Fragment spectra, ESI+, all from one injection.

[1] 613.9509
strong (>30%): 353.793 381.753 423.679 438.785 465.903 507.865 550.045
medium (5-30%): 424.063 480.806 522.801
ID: Likely inorganic or metal-containing ion. (p = 0.65). Observed at 3366 s.

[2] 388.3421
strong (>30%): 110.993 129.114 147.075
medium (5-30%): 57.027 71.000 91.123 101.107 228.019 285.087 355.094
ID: Ion formula probably C22H46NO4+. Much of the strong signal is not assigned to this ion. Observed at 3366 s.

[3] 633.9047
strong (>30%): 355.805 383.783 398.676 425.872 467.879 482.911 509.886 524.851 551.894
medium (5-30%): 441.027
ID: Likely inorganic or metal-containing ion. (p = 0.65). Observed at 3366 s.

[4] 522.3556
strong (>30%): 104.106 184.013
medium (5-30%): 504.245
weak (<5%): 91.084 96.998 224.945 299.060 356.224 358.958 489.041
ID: Ion formula probably C26H53NO7P+. Class: Glycerophospholipids. (p = 0.79). Observed at 3366 s.
Peak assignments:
- m/z 104.106 C5H14NO+

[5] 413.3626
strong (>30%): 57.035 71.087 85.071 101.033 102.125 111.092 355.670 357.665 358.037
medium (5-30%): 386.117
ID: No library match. Formula: undetermined. Observed at 3366 s.

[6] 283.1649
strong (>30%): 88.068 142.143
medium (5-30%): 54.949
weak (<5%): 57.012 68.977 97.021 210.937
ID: Ion formula probably C14H23N2O4+. This scan alone may not settle the call. Much of the strong signal is not assigned to this ion. Observed at 3366 s.

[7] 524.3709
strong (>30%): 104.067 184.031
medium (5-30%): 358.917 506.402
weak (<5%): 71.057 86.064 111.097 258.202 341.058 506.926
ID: Ion formula probably C26H55NO7P+. Observed at 3367 s.

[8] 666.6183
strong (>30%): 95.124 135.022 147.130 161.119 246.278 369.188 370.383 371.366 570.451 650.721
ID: Composition C45H80NO2+; not identified further. This scan alone may not settle the call. Much of the strong signal is not assigned to this ion. Observed at 3367 s.

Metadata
Organism: Homo sapiens
Instrument: Orbitrap Eclipse
Preparation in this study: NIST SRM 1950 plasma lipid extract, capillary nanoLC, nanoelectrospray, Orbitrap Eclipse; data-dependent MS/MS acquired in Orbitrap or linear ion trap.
Method: MS/MS in quadrupole linear ion trap
Material: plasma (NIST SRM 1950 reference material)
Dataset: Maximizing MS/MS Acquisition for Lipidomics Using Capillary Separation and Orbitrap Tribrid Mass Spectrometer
Tags: lipidomics, nanoLC, tribrid instrument
